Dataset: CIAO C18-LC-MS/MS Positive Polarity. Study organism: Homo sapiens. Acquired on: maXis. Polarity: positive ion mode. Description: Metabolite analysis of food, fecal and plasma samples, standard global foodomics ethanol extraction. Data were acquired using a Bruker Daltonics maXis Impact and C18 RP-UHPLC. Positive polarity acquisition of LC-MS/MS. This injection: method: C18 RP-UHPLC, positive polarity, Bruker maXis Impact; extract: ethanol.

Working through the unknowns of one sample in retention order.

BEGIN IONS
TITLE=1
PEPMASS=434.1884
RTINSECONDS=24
127.086 14 C6H11N2O+
169.096 39 C8H13N2O2+
201.069 30
240.167 10 C7H22N5O4+
306.130 10 C12H24N3O2S2+
323.155 12 C12H27N4O2S2+
374.169 10
392.182 9
417.162 9 C17H29N4O4S2+ (NH3 lost)
434.189 100 precursor
END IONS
C17H32N5O4S2+; most likely C17H31N5O4S2 as [M+H]+. No structure assigned. A better scan would help confirm this.

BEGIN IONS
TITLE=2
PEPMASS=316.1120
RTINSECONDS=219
93.070 12 C7H9+
120.081 52 C8H10N+
132.080 18 C9H10N+
135.055 27 C7H7N2O+
136.074 24 C8H10NO+ from *Cc1[nH]cc(C)c(=O)c1C
150.092 56
151.098 14
159.092 40 C10H11N2+
168.102 13 C9H14NO2+
182.063 100 C9H12NOS+
END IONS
Likely Omeprazole 4-desmethylthioether, COc1ccc2nc(SCc3[nH]cc(C)c(=O)c3C)[nH]c2c1 (C16H17N3O2S, [M+H]+). Likely class: Benzimidazoles. A better scan would help confirm this.
Ranked candidates for C16H17N3O2S [M+H]+: Omeprazole 4-desmethylthioether, COc1ccc2nc(SCc3[nH]cc(C)c(=O)c3C)[nH]c2c1 86% | other 14%

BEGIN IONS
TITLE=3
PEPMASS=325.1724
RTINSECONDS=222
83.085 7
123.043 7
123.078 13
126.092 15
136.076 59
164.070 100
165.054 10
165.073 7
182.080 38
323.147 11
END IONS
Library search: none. Formula: undetermined. Low-mass fragments fit 83.085 C6H11+.

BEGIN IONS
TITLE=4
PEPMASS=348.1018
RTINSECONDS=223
120.081 24 C8H10N+
135.053 9
149.060 9 C9H9O2+
166.086 16 C9H12NO2+
180.081 8
192.074 11
206.085 10
207.090 100 C14H11N2+
345.256 16
346.256 11
END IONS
[M+H]+ of C16H17N3O4S; best candidate, uncertain: COc1c(C)cnc(CS(=O)(=O)c2nc3ccc(O)cc3[nH]2)c1C. A better scan would help confirm this.
Ranked candidates for C16H17N3O4S [M+H]+: COc1c(C)cnc(CS(=O)(=O)c2nc3ccc(O)cc3[nH]2)c1C 63% | other 37%

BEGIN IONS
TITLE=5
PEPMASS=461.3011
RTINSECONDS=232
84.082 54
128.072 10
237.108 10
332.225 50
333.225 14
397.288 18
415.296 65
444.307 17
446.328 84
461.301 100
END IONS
Ion formula probably C26H41N2O5+. A better scan would help confirm this.

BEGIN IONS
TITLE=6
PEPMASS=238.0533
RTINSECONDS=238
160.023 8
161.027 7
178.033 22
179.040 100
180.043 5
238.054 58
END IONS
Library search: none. Tentative formulas, best first: C11H12NO3S+, score 0.74. If right, neutral C11H11NO3S, [M+H]+. Neutral losses: C2H4O2 to 178.033.

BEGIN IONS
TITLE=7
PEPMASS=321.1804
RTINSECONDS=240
108.081 33 C7H10N+
123.081 10
126.091 9 C7H12NO+
136.075 19 C8H10NO+
137.084 8
150.091 10 C9H12NO+
180.010 6
196.096 100 C10H14NO3+
197.102 12
203.107 6 C13H15O2+
END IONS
Ion formula probably C17H25N2O4+. A better scan would help confirm this.

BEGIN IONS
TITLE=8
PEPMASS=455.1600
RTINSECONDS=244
123.042 6
196.077 12
208.074 6
209.078 5
222.077 5 C12H8N5+
223.086 100 C14H11N2O+
224.090 15
251.094 12 C13H16ClN2O+
253.105 4
267.120 8
END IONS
Ion formula probably C22H24ClN6O3+.
Ranked candidates for C22H23ClN6O3 [M+H]+: CCCC(O)c1nc(Cl)c(CO)n1Cc1ccc(-c2cc(O)ccc2-c2nn[nH]n2)cc1 (in silico) 6% | CC(O)CCc1nc(Cl)c(CO)n1Cc1ccc(-c2ccccc2-c2nn[nH]n2)c(O)c1 (in silico) 4% | other 90%
